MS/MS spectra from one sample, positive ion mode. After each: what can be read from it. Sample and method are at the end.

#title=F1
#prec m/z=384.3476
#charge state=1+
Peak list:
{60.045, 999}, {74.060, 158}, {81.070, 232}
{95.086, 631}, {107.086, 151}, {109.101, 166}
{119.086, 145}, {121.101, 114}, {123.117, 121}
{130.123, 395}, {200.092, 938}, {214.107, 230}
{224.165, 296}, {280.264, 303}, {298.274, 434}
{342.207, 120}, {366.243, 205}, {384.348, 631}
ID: Ion formula probably C23H46NO3+. Retention 6.8 min.
Peak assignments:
  60.045 C2H6NO+
  74.060 C3H8NO+
  81.070 C6H9+
  95.086 C7H11+
  107.086 C8H11+
  109.101 C8H13+
  119.086 C9H11+
  121.101 C9H13+
  123.117 C9H15+
  130.123 C7H16NO+
  280.264 C18H34NO+
  298.274 C18H36NO2+
  384.348 C23H46NO3+ precursor

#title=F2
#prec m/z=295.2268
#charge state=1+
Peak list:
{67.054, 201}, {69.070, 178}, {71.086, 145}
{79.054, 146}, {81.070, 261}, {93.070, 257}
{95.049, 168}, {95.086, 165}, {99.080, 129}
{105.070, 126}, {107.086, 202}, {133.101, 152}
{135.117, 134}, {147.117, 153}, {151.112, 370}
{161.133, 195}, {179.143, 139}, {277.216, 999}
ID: A weak lead: FA 18:3;O, C18H30O3, [M+H]+. Retention 6.9 min.
Peak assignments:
  67.054 C5H7+
  69.070 C5H9+
  71.086 C5H11+
  79.054 C6H7+
  81.070 C6H9+
  93.070 C7H9+
  95.049 C6H7O+
  95.086 C7H11+
  99.080 C6H11O+
  105.070 C8H9+
  107.086 C8H11+
  133.101 C10H13+
  135.117 C10H15+
  147.117 C11H15+
  151.112 C10H15O+
  161.133 C12H17+
  179.143 C12H19O+
  277.216 C18H29O2+

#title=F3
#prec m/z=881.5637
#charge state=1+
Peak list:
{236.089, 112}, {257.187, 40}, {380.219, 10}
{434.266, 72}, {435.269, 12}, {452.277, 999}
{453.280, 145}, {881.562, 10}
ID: Tentatively Antibiotic PF 1052, CCC(C)C1C(=O)C(=C(O)C2C3C(C)CC(C)CC3C=CC2C2(C)OC2C)C(=O)N1C or a related isomer (C26H39NO4, [2M+Na]+). Another ion of the same compound would help confirm this. Retention 6.6 min.
Peak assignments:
  236.089 C10H15NNaO4+
  434.266 C26H37NNaO3+
  452.277 C26H39NNaO4+
  881.562 C52H78N2NaO8+ precursor

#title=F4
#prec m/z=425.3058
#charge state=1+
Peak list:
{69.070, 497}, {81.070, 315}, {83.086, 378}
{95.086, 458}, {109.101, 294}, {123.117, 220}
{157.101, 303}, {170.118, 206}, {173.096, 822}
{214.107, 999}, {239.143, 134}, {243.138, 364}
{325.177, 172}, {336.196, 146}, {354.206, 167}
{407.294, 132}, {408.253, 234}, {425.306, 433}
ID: Composition C28H41O3+; not identified further. A better scan would help confirm this. Retention 6.9 min.
Peak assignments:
  69.070 C5H9+
  81.070 C6H9+
  83.086 C6H11+
  95.086 C7H11+
  109.101 C8H13+
  123.117 C9H15+
  157.101 C12H13+
  173.096 C12H13O+
  239.143 C17H19O+
  243.138 C16H19O2+
  407.294 C28H39O2+
  425.306 C28H41O3+ precursor

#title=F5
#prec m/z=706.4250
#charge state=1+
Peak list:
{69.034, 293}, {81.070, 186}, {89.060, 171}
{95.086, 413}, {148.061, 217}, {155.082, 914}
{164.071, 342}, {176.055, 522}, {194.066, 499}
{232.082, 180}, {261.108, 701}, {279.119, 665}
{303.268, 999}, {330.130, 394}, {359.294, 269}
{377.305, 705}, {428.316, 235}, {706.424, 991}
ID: Ion formula probably C35H61N3NaO10+. Another ion of the same compound would help confirm this. Retention 6.9 min.
Peak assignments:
  69.034 C4H5O+
  81.070 C6H9+
  95.086 C7H11+
  148.061 C5H10NO4+
  155.082 C7H11N2O2+
  164.071 C9H10NO2+
  176.055 C6H10NO5+
  194.066 C6H12NO6+
  232.082 C9H14NO6+
  261.108 C10H17N2O6+
  279.119 C10H19N2O7+
  303.268 C21H35O+
  330.130 C13H20N3O7+
  359.294 C24H39O2+
  377.305 C24H41O3+
  428.316 C27H42NO3+
  706.424 C35H61N3NaO10+ precursor

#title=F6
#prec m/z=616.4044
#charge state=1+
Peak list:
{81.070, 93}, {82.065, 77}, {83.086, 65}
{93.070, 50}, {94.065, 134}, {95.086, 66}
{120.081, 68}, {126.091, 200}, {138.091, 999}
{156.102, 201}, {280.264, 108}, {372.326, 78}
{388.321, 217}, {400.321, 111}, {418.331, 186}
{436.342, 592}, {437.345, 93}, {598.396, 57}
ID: C32H58NO10+; most likely C32H57NO10 as [M+H]+. No structure assigned. Retention 6.7 min.
Peak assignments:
  81.070 C6H9+
  82.065 C5H8N+
  83.086 C6H11+
  93.070 C7H9+
  94.065 C6H8N+
  95.086 C7H11+
  120.081 C8H10N+
  126.091 C7H12NO+
  138.091 C8H12NO+
  156.102 C8H14NO2+
  280.264 C18H34NO+
  372.326 C25H42NO+
  388.321 C25H42NO2+
  418.331 C26H44NO3+
  436.342 C26H46NO4+
  598.396 C32H56NO9+

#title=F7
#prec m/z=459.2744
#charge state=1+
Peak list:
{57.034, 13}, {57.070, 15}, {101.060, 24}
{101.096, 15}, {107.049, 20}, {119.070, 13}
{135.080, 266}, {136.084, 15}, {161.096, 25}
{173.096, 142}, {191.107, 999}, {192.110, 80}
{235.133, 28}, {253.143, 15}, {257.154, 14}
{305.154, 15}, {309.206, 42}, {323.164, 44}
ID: Likely CCCCOCCOCC(O)COc1ccc(C(C)(C)c2ccc(OCC3CO3)cc2)cc1 (C27H38O6, [M+H]+). Likely class: Benzene and substituted derivatives. Retention 6.7 min.
Possible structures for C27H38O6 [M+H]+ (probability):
  0.71 CCCCOCCOCC(O)COc1ccc(C(C)(C)c2ccc(OCC3CO3)cc2)cc1
  0.29 something else
Peak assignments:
  135.080 C9H11O+
  173.096 C12H13O+
  191.107 C12H15O2+ from *C(C)(C)c1ccc(OCC2CO2)cc1
  309.206 C18H29O4+ from *C(C)(C)c1ccc(OCC(O)COCCOCCCC)cc1

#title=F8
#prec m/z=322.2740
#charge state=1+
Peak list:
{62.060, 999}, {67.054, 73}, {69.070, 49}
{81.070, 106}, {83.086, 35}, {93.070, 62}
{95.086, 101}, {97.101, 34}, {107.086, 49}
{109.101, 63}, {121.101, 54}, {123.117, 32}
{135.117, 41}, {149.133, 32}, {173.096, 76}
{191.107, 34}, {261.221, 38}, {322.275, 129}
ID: A weak lead: NAE 18:3, C20H35NO2, [M+H]+. Retention 6.7 min.
Peak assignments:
  62.060 C2H8NO+
  67.054 C5H7+
  69.070 C5H9+
  81.070 C6H9+
  93.070 C7H9+
  95.086 C7H11+
  107.086 C8H11+
  109.101 C8H13+
  121.101 C9H13+
  135.117 C10H15+
  173.096 C12H13O+
  322.275 C20H36NO2+ precursor

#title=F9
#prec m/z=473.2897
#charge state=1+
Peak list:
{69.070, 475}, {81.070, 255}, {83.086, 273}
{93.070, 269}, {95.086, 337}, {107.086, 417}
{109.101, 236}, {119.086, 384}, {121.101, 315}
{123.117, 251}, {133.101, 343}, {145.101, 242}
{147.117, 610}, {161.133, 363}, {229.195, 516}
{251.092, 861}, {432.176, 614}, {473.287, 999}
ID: By mass alone: 161.133 C12H17+, 147.117 C11H15+, 145.101 C11H13+, 133.101 C10H13+, 123.117 C9H15+, 121.101 C9H13+, 119.086 C9H11+, 109.101 C8H13+, 107.086 C8H11+, 95.086 C7H11+, 93.070 C7H9+, 83.086 C6H11+, 81.070 C6H9+, 69.070 C5H9+. Formula: undetermined. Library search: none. Retention 6.9 min.

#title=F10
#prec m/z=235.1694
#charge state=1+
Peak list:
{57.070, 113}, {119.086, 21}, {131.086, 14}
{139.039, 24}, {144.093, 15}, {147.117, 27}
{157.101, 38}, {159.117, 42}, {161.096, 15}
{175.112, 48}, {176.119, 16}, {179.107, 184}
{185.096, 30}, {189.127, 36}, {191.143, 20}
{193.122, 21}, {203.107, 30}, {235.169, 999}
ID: C15H23O2+; most likely C15H22O2 as [M+H]+. No structure assigned. Retention 6.6 min.
Possible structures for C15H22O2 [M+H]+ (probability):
  0.44 3,5-Ditert-butyl-4-hydroxybenzaldehyde, CC(C)(C)c1cc(C=O)cc(C(C)(C)C)c1O
  0.06 3,5-Di-tert-butylsalicylaldehyde, CC(C)(C)c1cc(C=O)c(O)c(C(C)(C)C)c1
  0.05 2,6-ditert-butyl-4-hydroxybenzaldehyde, CC(C)(C)c1cc(O)cc(C(C)(C)C)c1C=O
  0.03 2-(2,6-ditert-butylpyran-4-ylidene)acetaldehyde, CC(C)(C)C1=CC(=CC=O)C=C(C(C)(C)C)O1
  0.42 something else
Peak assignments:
  57.070 C4H9+
  119.086 C9H11+
  131.086 C10H11+
  147.117 C11H15+
  157.101 C12H13+
  159.117 C12H15+
  161.096 C11H13O+
  175.112 C12H15O+
  179.107 C11H15O2+
  189.127 C13H17O+
  191.143 C13H19O+
  193.122 C12H17O2+
  235.169 C15H23O2+ precursor

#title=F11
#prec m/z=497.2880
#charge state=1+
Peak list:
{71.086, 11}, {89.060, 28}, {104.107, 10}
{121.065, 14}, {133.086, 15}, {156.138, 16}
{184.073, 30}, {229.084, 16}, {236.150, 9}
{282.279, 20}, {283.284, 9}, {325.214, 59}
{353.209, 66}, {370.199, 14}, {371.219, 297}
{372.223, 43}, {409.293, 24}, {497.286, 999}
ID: C28H42NaO6+; most likely C28H42O6 as [M+Na]+. No structure assigned. Likely class: Prenol lipids. Retention 6.8 min.
Peak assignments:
  121.065 C8H9O+
  229.084 C12H14NaO3+
  325.214 C20H30NaO2+
  353.209 C21H30NaO3+
  371.219 C21H32NaO4+
  497.286 C28H42NaO6+ precursor

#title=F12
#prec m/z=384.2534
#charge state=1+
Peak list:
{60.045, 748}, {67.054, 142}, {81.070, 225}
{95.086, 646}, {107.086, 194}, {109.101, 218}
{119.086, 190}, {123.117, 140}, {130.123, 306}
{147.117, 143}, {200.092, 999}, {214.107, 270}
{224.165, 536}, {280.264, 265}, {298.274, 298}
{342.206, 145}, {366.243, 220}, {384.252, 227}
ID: Ion formula probably C24H34NO3+. Retention 6.8 min.
Peak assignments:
  60.045 C2H6NO+
  67.054 C5H7+
  81.070 C6H9+
  95.086 C7H11+
  107.086 C8H11+
  109.101 C8H13+
  119.086 C9H11+
  123.117 C9H15+
  130.123 C7H16NO+
  147.117 C11H15+
  224.165 C13H22NO2+
  342.206 C21H28NO3+
  366.243 C24H32NO2+
  384.252 C24H34NO3+ precursor

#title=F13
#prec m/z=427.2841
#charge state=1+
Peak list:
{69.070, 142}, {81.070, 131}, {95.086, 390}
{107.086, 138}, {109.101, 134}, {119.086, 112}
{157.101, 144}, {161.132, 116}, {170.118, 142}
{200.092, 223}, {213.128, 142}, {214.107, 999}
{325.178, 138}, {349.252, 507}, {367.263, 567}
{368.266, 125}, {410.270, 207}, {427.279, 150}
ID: Composition C27H39O4+; not identified further. A better scan would help confirm this. Retention 6.9 min.
Peak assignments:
  69.070 C5H9+
  81.070 C6H9+
  95.086 C7H11+
  107.086 C8H11+
  109.101 C8H13+
  119.086 C9H11+
  157.101 C12H13+
  161.132 C12H17+
  213.128 C15H17O+
  349.252 C25H33O+
  367.263 C25H35O2+

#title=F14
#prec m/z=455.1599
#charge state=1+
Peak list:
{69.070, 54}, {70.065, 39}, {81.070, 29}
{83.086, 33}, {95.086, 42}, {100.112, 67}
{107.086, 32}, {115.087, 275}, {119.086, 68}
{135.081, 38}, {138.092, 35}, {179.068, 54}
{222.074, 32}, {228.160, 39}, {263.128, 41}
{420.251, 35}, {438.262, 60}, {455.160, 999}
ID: By mass alone: 138.092 C8H12NO+, 135.081 C9H11O+, 119.086 C9H11+, 115.087 C5H11N2O+, 107.086 C8H11+, 100.112 C6H14N+, 95.086 C7H11+, 83.086 C6H11+, 81.070 C6H9+, 70.065 C4H8N+, 69.070 C5H9+. Tentative formulas, best first: C27H23N2O5+, score 0.30. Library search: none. Retention 6.8 min.

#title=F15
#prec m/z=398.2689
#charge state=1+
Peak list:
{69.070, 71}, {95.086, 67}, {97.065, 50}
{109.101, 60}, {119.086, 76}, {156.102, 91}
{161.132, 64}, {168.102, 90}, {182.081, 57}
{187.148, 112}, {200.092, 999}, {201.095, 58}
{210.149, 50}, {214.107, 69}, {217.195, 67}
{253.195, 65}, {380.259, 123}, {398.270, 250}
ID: Composition C25H36NO3+; not identified further. Another ion of the same compound would help confirm this. Some main peaks are unassigned, so the spectrum may be mixed. Retention 6.9 min.

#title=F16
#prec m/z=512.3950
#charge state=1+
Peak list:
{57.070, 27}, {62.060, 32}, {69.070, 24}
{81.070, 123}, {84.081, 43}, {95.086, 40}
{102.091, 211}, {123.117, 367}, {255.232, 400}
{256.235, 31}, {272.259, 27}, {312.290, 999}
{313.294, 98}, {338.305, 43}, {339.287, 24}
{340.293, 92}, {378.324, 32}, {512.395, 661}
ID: C29H54NO6+; most likely C29H53NO6 as [M+H]+. No structure assigned. Retention 6.8 min.
Possible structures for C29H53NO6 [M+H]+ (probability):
  0.17 CCCCCCCCCCCCCC(=O)OCCN1C(C)(C)CC(OC(=O)CCC(=O)O)CC1(C)C (in silico)
  0.83 something else
Peak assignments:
  81.070 C6H9+
  84.081 C5H10N+
  95.086 C7H11+
  102.091 C5H12NO+
  123.117 C9H15+
  255.232 C16H31O2+
  312.290 C19H38NO2+
  338.305 C21H40NO2+
  512.395 C29H54NO6+ precursor

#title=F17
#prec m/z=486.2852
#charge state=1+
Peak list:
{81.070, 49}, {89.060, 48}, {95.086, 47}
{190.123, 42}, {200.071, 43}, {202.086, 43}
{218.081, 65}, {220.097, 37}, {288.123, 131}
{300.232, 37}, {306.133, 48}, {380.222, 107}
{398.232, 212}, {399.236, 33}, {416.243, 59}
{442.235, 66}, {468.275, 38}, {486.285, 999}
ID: Ion formula probably C28H40NO6+. A better scan would help confirm this. Retention 6.9 min.
Peak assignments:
  81.070 C6H9+
  95.086 C7H11+
  190.123 C12H16NO+
  200.071 C12H10NO2+
  202.086 C12H12NO2+
  218.081 C12H12NO3+
  220.097 C12H14NO3+
  288.123 C16H18NO4+
  300.232 C20H30NO+
  306.133 C16H20NO5+
  380.222 C24H30NO3+
  398.232 C24H32NO4+
  416.243 C24H34NO5+
  442.235 C26H34O6+•
  468.275 C28H38NO5+
  486.285 C28H40NO6+ precursor

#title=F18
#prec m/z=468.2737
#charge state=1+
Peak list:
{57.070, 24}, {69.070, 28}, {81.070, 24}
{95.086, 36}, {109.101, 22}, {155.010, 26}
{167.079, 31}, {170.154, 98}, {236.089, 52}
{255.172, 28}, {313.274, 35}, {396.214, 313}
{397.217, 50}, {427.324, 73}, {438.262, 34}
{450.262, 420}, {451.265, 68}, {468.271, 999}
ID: Ion formula probably C26H39NNaO5+. A better scan would help confirm this. Retention 6.8 min.
Peak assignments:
  57.070 C4H9+
  69.070 C5H9+
  81.070 C6H9+
  95.086 C7H11+
  109.101 C8H13+
  170.154 C10H20NO+
  236.089 C10H15NNaO4+
  255.172 C16H24NaO+
  396.214 C22H31NNaO4+
  438.262 C25H37NNaO4+
  450.262 C26H37NNaO4+
  468.271 C26H39NNaO5+ precursor

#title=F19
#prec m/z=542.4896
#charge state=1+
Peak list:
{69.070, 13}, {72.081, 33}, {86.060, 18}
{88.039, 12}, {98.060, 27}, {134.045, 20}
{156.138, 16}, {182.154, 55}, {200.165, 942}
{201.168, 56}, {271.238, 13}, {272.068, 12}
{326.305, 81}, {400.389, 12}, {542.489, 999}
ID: Ion formula probably C31H64N3O4+. Retention 6.9 min.
Peak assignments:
  182.154 C11H20NO+
  200.165 C11H22NO2+
  326.305 C20H40NO2+
  542.489 C31H64N3O4+ precursor

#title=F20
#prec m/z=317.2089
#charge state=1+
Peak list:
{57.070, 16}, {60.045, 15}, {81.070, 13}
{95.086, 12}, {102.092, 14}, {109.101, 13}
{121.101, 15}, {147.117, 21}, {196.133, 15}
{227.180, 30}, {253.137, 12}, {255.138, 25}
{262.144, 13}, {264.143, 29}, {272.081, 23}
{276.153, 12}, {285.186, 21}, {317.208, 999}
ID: C18H30NaO3+; most likely C18H30O3 as [M+Na]+. No structure assigned. Retention 6.7 min.
Peak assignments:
  57.070 C4H9+
  81.070 C6H9+
  95.086 C7H11+
  109.101 C8H13+
  121.101 C9H13+
  147.117 C11H15+
  227.180 C17H23+
  317.208 C18H30NaO3+ precursor

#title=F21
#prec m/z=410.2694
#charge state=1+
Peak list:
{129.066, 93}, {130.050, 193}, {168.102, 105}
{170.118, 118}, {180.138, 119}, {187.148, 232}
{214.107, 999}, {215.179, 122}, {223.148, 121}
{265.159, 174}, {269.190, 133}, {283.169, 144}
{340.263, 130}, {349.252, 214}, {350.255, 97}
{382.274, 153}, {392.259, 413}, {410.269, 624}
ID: Losses from the precursor: H2O to 392.259, CO to 382.274. By mass alone: 170.118 C9H16NO2+, 130.050 C5H8NO3+, 129.066 C5H9N2O2+. Formula: undetermined. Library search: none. Retention 6.6 min.

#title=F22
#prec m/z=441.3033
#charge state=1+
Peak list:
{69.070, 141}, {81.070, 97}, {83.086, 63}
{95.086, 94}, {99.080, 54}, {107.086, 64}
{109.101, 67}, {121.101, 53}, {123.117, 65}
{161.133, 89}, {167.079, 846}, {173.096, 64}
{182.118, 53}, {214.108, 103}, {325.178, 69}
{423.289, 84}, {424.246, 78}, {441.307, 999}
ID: By mass alone: 161.133 C12H17+, 123.117 C9H15+, 121.101 C9H13+, 109.101 C8H13+, 107.086 C8H11+, 99.080 C6H11O+, 95.086 C7H11+, 83.086 C6H11+, 81.070 C6H9+, 69.070 C5H9+. Formula: undetermined. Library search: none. Retention 6.8 min.

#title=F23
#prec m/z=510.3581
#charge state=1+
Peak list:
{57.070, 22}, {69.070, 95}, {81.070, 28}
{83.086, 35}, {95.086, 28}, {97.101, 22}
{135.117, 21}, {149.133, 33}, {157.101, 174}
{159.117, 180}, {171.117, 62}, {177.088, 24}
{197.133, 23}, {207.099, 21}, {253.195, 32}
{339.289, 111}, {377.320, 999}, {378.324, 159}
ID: Ion formula probably C32H48NO4+. Retention 6.7 min.
Peak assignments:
  69.070 C5H9+
  157.101 C12H13+
  159.117 C12H15+
  171.117 C13H15+
  339.289 C21H39O3+
  377.320 C28H41+

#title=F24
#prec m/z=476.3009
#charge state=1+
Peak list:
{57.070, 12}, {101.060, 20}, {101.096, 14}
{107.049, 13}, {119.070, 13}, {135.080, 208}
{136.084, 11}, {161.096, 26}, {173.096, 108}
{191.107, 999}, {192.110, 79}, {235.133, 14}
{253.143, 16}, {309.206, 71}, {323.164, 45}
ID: Likely CCCCOCCOCC(O)COc1ccc(C(C)(C)c2ccc(OCC3CO3)cc2)cc1 (C27H38O6, [M+NH4]+). Likely class: Benzene and substituted derivatives. Retention 6.7 min.
Possible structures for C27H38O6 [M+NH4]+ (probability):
  0.78 CCCCOCCOCC(O)COc1ccc(C(C)(C)c2ccc(OCC3CO3)cc2)cc1
  0.22 something else
Peak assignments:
  135.080 C9H11O+
  173.096 C12H13O+
  191.107 C12H15O2+ from *C(C)(C)c1ccc(OCC2CO2)cc1
  309.206 C18H29O4+ from *C(C)(C)c1ccc(OCC(O)COCCOCCCC)cc1

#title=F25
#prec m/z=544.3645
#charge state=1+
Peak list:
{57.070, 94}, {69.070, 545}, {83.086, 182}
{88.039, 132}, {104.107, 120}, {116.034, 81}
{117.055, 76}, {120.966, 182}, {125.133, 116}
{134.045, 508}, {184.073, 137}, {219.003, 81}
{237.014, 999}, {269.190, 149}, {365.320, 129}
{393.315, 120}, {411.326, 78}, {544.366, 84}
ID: By mass alone: 125.133 C9H17+, 117.055 C5H9O3+, 116.034 C4H6NO3+, 104.107 C5H14NO+, 88.039 C3H6NO2+, 83.086 C6H11+, 69.070 C5H9+, 57.070 C4H9+. Formula: undetermined. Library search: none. Retention 6.7 min.

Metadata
Sample origin: Alternaria
Mass spectrometer: Q Exactive
Sample: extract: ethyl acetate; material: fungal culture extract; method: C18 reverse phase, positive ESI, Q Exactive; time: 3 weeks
Dataset: Chemical and Genetic Fungal Diversity
Repository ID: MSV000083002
